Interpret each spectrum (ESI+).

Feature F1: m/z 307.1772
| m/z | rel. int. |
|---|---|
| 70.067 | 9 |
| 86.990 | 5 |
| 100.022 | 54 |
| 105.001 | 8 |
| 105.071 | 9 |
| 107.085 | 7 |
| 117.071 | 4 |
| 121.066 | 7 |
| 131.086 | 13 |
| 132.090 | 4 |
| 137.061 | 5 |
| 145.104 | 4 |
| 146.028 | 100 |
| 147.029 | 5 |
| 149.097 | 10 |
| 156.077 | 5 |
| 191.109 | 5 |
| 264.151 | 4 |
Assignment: By mass alone: 131.086 C10H11+, 105.071 C8H9+. No formula scored well. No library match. Observed at 137 s.

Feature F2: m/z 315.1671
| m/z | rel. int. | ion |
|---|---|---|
| 70.067 | 4 | C4H8N+ |
| 84.084 | 4 |  |
| 98.098 | 3 |  |
| 102.092 | 11 | C5H12NO+ |
| 110.074 | 4 |  |
| 114.067 | 100 | C4H8N3O+ |
| 116.070 | 4 |  |
| 120.081 | 4 |  |
| 130.090 | 5 |  |
| 135.066 | 3 |  |
| 136.051 | 11 | C6H6N3O+ |
| 140.079 | 3 |  |
| 146.061 | 5 | C9H8NO+ |
| 147.044 | 4 |  |
| 166.060 | 8 |  |
| 188.073 | 5 | C11H10NO2+ |
| 195.096 | 4 |  |
| 221.141 | 6 |  |
Assignment: C13H23N4O5+; most likely C13H22N4O5 as [M+H]+. No structure assigned. A better scan would help confirm this. (p = 0.79). Observed at 139 s.

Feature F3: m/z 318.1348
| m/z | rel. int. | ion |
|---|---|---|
| 84.082 | 11 | C5H10N+ |
| 86.099 | 10 |  |
| 107.049 | 15 | C7H7O+ |
| 110.072 | 10 |  |
| 114.069 | 23 |  |
| 134.060 | 23 | C8H8NO+ |
| 138.090 | 9 |  |
| 140.071 | 13 | C7H10NO2+ |
| 146.062 | 10 | C9H8NO+ |
| 152.071 | 60 | C8H10NO2+ |
| 166.089 | 11 |  |
| 173.134 | 9 | C13H17+ |
| 185.069 | 11 |  |
| 188.068 | 21 |  |
| 239.153 | 13 |  |
| 272.129 | 27 | C16H18NO3+ (loss of CH2O2) |
| 300.123 | 100 | C17H18NO4+ (loss of H2O) |
| 301.122 | 13 |  |
Assignment: Tentative composition C17H20NO5+. (p = 0.76). Observed at 143 s.
Structure candidates for C17H19NO5 [M+H]+, most likely first: 20% Haemanthidine, COC1C=CC23c4cc5c(cc4C(O)N(CC2O)C3C1)OCO5 | 80% none of these

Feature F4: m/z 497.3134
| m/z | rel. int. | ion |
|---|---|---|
| 84.081 | 6 | C5H10N+ |
| 107.051 | 14 | C7H7O+ |
| 112.113 | 15 | C7H14N+ |
| 129.140 | 18 | C7H17N2+ |
| 147.045 | 20 | C9H7O2+ |
| 155.117 | 12 |  |
| 204.102 | 10 | C12H14NO2+ |
| 206.116 | 9 | C7H16N3O4+ |
| 275.179 | 8 | C16H23N2O2+ |
| 303.173 | 12 |  |
| 348.232 | 6 |  |
| 349.264 | 6 |  |
| 351.275 | 18 | C19H35N4O2+ |
| 360.230 | 20 | C20H30N3O3+ |
| 362.244 | 19 | C20H32N3O3+ |
| 377.255 | 69 | C20H33N4O3+ |
| 378.259 | 16 |  |
| 497.311 | 100 | C28H41N4O4+ precursor |
Assignment: Tentative composition C28H41N4O4+. (p = 0.54). Observed at 151 s.
Structure candidates for C28H40N4O4 [M+H]+, most likely first: 13% O=C1CC(c2ccc(O)cc2)NCCCNCCCCN(C(=O)CCc2ccc(O)cc2)CCCN1 (in silico) | 87% none of these

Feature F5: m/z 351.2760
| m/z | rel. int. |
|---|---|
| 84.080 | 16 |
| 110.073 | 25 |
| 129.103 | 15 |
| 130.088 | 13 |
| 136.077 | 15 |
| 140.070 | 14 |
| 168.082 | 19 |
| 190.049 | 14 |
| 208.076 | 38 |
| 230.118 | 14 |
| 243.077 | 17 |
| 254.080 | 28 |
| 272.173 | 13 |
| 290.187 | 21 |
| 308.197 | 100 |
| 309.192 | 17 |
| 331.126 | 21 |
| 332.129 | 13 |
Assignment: By mass alone: 130.088 C6H12NO2+, 84.080 C5H10N+. No formula scored well. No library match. Observed at 151 s.

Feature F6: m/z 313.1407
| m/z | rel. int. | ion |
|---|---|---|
| 136.040 | 15 | C7H6NO2+ |
| 150.057 | 8 | C8H8NO2+ |
| 151.052 | 20 | C7H7N2O2+ |
| 164.106 | 25 |  |
| 189.104 | 8 | C11H13N2O+ |
| 208.097 | 61 | C11H14NO3+ |
| 209.102 | 8 |  |
| 210.113 | 22 | C11H16NO3+ |
| 220.097 | 7 | C12H14NO3+ (loss of C2H7NO3) |
| 223.111 | 8 |  |
| 235.110 | 11 | C12H15N2O3+ (loss of C2H6O3) |
| 236.093 | 100 | C12H14NO4+ (loss of C2H7NO2) |
| 237.096 | 8 |  |
| 250.108 | 21 | C13H16NO4+ (loss of CH5NO2) |
| 260.093 | 24 | C14H14NO4+ (loss of 2 H2O + NH3) |
| 268.130 | 16 |  |
| 278.105 | 28 | C14H16NO5+ (loss of H2O + NH3) |
| 311.161 | 13 |  |
Assignment: C14H21N2O6+; most likely C14H20N2O6 as [M+H]+. No structure assigned. A better scan would help confirm this. (p = 0.70). Observed at 154 s.

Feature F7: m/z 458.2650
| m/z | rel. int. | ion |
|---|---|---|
| 107.050 | 34 | C7H7O+ |
| 110.072 | 27 | C5H8N3+ |
| 116.072 | 35 | C5H10NO2+ |
| 120.082 | 21 | C8H10N+ |
| 147.044 | 84 | C9H7O2+ |
| 155.118 | 60 | C8H15N2O+ |
| 172.145 | 32 | C8H18N3O+ |
| 176.108 | 21 | C11H14NO+ |
| 204.102 | 77 | C12H14NO2+ |
| 206.119 | 61 | C12H16NO2+ |
| 220.136 | 21 | C13H18NO2+ |
| 274.193 | 20 | C16H24N3O+ |
| 277.192 | 49 | C16H25N2O2+ |
| 294.216 | 60 |  |
| 295.222 | 24 |  |
| 303.171 | 100 | C17H23N2O3+ |
| 320.196 | 77 | C17H26N3O3+ |
| 440.254 | 32 | C25H34N3O4+ (loss of H2O) |
Assignment: C25H36N3O5+; most likely C25H35N3O5 as [M+H]+. No structure assigned. (p = 0.89). Observed at 159 s.

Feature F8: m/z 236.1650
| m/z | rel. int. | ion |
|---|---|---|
| 84.079 | 4 |  |
| 91.057 | 5 |  |
| 107.073 | 49 |  |
| 108.077 | 8 |  |
| 120.083 | 7 |  |
| 126.054 | 4 | C6H8NO2+ |
| 134.100 | 3 |  |
| 144.082 | 14 |  |
| 148.078 | 5 | C9H10NO+ (loss of C5H12O) |
| 149.069 | 4 |  |
| 172.076 | 4 |  |
| 236.165 | 100 | C14H22NO2+ precursor |
Assignment: C14H22NO2+; most likely C14H21NO2 as [M+H]+. No structure assigned. (p = 0.86). Observed at 160 s.

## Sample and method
Organism: Mus musculus
MS platform: maXis
Health: healthy
Time: day 15
Material: feces
Extract: 50% methanol
Sex: female
Method: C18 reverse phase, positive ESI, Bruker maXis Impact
Treatment: Salmonella infection
Study: SEED - Mouse Fecal Samples
